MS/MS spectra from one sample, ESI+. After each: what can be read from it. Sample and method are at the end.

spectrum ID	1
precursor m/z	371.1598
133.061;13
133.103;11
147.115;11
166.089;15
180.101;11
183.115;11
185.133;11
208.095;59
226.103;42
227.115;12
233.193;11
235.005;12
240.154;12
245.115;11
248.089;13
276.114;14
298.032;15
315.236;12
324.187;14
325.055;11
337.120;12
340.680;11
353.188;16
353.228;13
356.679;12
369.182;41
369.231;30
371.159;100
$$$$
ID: No confident match or formula. Retention time: 3.1 min.

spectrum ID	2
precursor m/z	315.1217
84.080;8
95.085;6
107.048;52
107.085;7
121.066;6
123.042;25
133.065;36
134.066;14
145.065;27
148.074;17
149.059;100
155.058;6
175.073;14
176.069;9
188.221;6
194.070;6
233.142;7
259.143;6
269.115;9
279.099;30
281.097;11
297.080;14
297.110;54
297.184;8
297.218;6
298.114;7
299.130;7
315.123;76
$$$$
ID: Likely formula C18H18O5 ([M+H]+, ion C18H19O5+). Likely class: Furanoid lignans. Retention time: 3.3 min.
Peak assignments: m/z 95.085 C7H11+ | m/z 107.048 C7H7O+ | m/z 107.085 C8H11+ | m/z 123.042 C7H7O2+ | m/z 149.059 C9H9O2+ | m/z 175.073 C11H11O2+ | m/z 269.115 C17H17O3+ (loss of CH2O2) | m/z 279.099 C18H15O3+ (loss of 2 H2O) | m/z 297.110 C18H17O4+ (loss of H2O) | m/z 315.123 C18H19O5+ precursor
Structure candidates for C18H18O5 [M+H]+, most likely first: 2'-Hydroxyenterolactone, O=C1OCC(Cc2cccc(O)c2O)C1Cc1cccc(O)c1: 0.20 | 5-Hydroxyenterolactone, O=C1OCC(Cc2cccc(O)c2)C1Cc1cc(O)cc(O)c1: 0.09 | 6-Hydroxyenterolactone, O=C1OCC(Cc2cccc(O)c2)C1Cc1cc(O)ccc1O: 0.08 | 6'-Hydroxyenterolactone, O=C1OCC(Cc2cc(O)ccc2O)C1Cc1cccc(O)c1: 0.05 | 2-Hydroxyenterolactone, O=C1OCC(Cc2cccc(O)c2)C1Cc1cccc(O)c1O: 0.04 | other: 0.54

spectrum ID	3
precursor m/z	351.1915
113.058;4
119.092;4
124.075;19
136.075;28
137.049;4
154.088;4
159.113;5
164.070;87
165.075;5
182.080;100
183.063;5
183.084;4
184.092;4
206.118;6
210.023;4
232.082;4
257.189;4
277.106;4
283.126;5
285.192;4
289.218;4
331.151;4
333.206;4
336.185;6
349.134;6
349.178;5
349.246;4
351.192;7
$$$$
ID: Tentative composition C18H27N2O5+. This scan alone may not settle the call. Retention time: 3.2 min.
Peak assignments: m/z 124.075 C7H10NO+ | m/z 136.075 C8H10NO+ | m/z 159.113 C7H15N2O2+ | m/z 164.070 C9H10NO2+ | m/z 182.080 C9H12NO3+ | m/z 277.106 C15H17O5+ (loss of C3H10N2) | m/z 283.126 C13H19N2O5+ (loss of C5H8) | m/z 351.192 C18H27N2O5+ precursor

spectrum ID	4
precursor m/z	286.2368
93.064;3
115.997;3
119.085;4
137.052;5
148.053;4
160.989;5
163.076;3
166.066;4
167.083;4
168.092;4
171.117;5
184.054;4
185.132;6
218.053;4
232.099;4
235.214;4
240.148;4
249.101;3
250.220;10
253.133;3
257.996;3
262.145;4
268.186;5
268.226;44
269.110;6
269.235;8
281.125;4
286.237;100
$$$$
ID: Likely formula C16H31NO3 ([M+H]+, ion C16H32NO3+). Retention time: 3.1 min.
Peak assignments: m/z 119.085 C9H11+ | m/z 268.226 C16H30NO2+ (loss of H2O) | m/z 286.237 C16H32NO3+ precursor

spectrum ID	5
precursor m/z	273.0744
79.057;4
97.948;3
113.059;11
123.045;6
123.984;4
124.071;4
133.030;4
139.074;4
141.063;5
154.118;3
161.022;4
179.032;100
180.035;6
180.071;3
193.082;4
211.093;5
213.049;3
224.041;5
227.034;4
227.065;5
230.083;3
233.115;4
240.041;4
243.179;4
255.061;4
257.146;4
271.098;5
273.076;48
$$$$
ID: Likely formula C15H12O5 ([M+H]+, ion C15H13O5+). Retention time: 3.1 min.
Peak assignments: m/z 179.032 C9H7O4+ (loss of C6H6O) | m/z 273.076 C15H13O5+ precursor

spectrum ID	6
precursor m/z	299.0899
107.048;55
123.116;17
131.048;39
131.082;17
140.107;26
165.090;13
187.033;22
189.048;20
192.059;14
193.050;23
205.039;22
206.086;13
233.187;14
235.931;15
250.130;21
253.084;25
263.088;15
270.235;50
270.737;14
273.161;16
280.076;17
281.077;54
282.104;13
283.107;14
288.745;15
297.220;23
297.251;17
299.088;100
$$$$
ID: The ion is C17H15O5+. Much of the strong signal is not assigned to this ion. Retention time: 3.2 min.

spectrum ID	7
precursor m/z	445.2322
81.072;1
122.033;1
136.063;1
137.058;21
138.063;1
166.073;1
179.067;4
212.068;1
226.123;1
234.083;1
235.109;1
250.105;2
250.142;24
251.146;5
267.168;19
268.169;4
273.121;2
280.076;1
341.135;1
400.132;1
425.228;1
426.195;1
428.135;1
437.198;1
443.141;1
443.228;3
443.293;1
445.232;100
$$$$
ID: Tentatively JBIR-94, COc1cc(CCC(=O)NCCCCNC(=O)CCc2ccc(O)c(OC)c2)ccc1O (C24H32N2O6, [M+H]+). Likely class: Phenols. Retention time: 3.1 min.
Peak assignments: m/z 137.058 C8H9O2+ | m/z 226.123 C15H16NO+ | m/z 250.105 C13H16NO4+ | m/z 250.142 C14H20NO3+ | m/z 267.168 C14H23N2O3+ | m/z 273.121 C15H17N2O3+ | m/z 341.135 C20H21O5+ | m/z 445.232 C24H33N2O6+ precursor
Structure candidates for C24H32N2O6 [M+H]+, most likely first: JBIR-94, COc1cc(CCC(=O)NCCCCNC(=O)CCc2ccc(O)c(OC)c2)ccc1O: 0.58 | COc1ccc(CCC(=O)NCCCCNC(=O)CCc2ccc(OC)c(O)c2)cc1O (in silico): 0.03 | other: 0.39

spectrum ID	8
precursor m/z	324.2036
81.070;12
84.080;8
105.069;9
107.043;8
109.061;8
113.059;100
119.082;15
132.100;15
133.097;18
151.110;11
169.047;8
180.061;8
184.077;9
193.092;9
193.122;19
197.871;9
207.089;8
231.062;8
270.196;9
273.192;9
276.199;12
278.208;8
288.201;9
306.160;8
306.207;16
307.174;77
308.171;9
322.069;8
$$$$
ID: Neutral losses: CH4S to 276.199. Fragments with one fitting formula: 105.069 C8H9+, 84.080 C5H10N+, 81.070 C6H9+. Retention time: 3.0 min.

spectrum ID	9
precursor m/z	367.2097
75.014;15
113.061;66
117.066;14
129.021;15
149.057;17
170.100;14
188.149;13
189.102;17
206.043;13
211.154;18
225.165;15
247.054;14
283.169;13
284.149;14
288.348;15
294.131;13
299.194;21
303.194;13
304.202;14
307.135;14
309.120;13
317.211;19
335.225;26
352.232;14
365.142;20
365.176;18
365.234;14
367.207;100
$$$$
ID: Tentative composition C18H32NaO6+. This scan alone may not settle the call. Retention time: 3.2 min.

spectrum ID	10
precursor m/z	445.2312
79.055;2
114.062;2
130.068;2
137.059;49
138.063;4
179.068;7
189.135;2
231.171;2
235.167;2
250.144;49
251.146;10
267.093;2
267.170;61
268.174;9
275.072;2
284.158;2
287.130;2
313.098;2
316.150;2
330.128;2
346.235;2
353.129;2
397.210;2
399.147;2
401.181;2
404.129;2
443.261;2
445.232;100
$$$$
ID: Tentatively JBIR-94, COc1cc(CCC(=O)NCCCCNC(=O)CCc2ccc(O)c(OC)c2)ccc1O (C24H32N2O6, [M+H]+). Likely class: Phenols. Retention time: 3.1 min.
Peak assignments: m/z 137.059 C8H9O2+ | m/z 179.068 C10H11O3+ | m/z 250.144 C14H20NO3+ | m/z 267.170 C14H23N2O3+ | m/z 445.232 C24H33N2O6+ precursor
Structure candidates for C24H32N2O6 [M+H]+, most likely first: JBIR-94, COc1cc(CCC(=O)NCCCCNC(=O)CCc2ccc(O)c(OC)c2)ccc1O: 0.64 | other: 0.36

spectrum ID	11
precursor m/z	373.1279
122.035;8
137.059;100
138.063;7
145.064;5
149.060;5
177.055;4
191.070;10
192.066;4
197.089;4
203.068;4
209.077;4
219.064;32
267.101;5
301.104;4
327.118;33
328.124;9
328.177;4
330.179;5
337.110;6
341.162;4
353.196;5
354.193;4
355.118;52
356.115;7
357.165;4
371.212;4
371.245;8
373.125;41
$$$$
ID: Likely formula C20H20O7 ([M+H]+, ion C20H21O7+). Retention time: 3.2 min.
Peak assignments: m/z 137.059 C8H9O2+ | m/z 145.064 C10H9O+ | m/z 149.060 C9H9O2+ | m/z 177.055 C10H9O3+ | m/z 191.070 C11H11O3+ | m/z 203.068 C12H11O3+ | m/z 219.064 C12H11O4+ | m/z 267.101 C17H15O3+ | m/z 355.118 C20H19O6+ (loss of H2O) | m/z 373.125 C20H21O7+ precursor

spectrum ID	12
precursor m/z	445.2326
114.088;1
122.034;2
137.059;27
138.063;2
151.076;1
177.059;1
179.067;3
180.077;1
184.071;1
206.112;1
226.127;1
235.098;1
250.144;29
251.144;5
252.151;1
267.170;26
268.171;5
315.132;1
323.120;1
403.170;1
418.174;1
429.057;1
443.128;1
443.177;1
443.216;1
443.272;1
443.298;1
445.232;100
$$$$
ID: Tentatively JBIR-94, COc1cc(CCC(=O)NCCCCNC(=O)CCc2ccc(O)c(OC)c2)ccc1O (C24H32N2O6, [M+H]+). Likely class: Phenols. Retention time: 3.1 min.
Peak assignments: m/z 137.059 C8H9O2+ | m/z 250.144 C14H20NO3+ | m/z 267.170 C14H23N2O3+ | m/z 445.232 C24H33N2O6+ precursor
Structure candidates for C24H32N2O6 [M+H]+, most likely first: JBIR-94, COc1cc(CCC(=O)NCCCCNC(=O)CCc2ccc(O)c(OC)c2)ccc1O: 0.66 | other: 0.34

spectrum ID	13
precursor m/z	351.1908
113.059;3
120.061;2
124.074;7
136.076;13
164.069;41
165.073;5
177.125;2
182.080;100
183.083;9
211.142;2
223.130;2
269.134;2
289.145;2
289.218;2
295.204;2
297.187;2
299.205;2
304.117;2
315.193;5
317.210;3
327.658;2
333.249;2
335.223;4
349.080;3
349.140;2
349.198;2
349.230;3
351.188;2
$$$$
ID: Tentative composition C18H27N2O5+. This scan alone may not settle the call. Retention time: 3.2 min.
Peak assignments: m/z 124.074 C7H10NO+ | m/z 136.076 C8H10NO+ | m/z 164.069 C9H10NO2+ | m/z 182.080 C9H12NO3+ | m/z 351.188 C18H27N2O5+ precursor

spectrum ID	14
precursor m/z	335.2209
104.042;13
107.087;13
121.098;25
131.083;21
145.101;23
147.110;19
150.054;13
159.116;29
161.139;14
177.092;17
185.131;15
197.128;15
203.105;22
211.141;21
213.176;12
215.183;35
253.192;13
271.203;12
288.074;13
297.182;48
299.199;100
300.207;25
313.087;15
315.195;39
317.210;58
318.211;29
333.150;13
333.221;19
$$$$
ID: Likely formula C20H30O4 ([M+H]+, ion C20H31O4+). Retention time: 3.2 min.

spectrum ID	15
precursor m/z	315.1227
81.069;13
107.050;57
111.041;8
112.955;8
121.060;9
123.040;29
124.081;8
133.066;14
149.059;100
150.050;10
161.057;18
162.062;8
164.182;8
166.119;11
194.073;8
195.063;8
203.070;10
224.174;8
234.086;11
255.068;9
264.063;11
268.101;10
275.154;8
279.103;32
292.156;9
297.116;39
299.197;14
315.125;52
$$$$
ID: Fragments with one fitting formula: 107.050 C7H7O+, 81.069 C6H9+. Retention time: 3.2 min.

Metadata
Organism or sample type: Mus musculus
Mass spectrometer: maXis
Material: feces
Dataset: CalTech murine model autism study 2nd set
